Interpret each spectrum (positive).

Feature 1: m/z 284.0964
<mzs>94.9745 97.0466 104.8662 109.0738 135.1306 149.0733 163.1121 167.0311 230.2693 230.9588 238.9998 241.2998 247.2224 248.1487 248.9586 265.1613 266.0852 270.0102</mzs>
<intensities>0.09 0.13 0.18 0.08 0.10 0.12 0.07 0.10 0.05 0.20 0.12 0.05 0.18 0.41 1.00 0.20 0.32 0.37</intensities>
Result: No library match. Formula: undetermined. Mass differences fit H2O to 266.0852. The spectrum may be mixed. It comes off at 1077 s. CE 35.

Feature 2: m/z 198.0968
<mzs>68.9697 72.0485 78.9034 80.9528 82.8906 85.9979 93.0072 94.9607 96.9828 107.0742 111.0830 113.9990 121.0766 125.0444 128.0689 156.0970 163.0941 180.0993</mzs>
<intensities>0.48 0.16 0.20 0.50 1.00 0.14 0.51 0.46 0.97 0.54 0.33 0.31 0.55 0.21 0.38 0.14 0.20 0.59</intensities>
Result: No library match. Formula: undetermined. It comes off at 1116 s. CE 35.

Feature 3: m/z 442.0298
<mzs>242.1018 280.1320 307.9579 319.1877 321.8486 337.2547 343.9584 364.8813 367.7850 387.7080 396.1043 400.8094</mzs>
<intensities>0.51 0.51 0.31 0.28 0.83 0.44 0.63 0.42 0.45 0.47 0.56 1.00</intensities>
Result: Likely inorganic or metal-containing ion. Confidence 0.65. The spectrum may be mixed. It comes off at 1161 s. CE 35.

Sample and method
Listed for the study as a whole: Petroselinum crispum, blank sample
Instrument: LTQ-FT (Thermo Fisher Scientific)
Sample: treatment: greenhouse grown, 15N labeled; cultivar: Paramount; organism: Petroselinum crispum; tissue: shoot
Project: LC-MS analysis of parsley
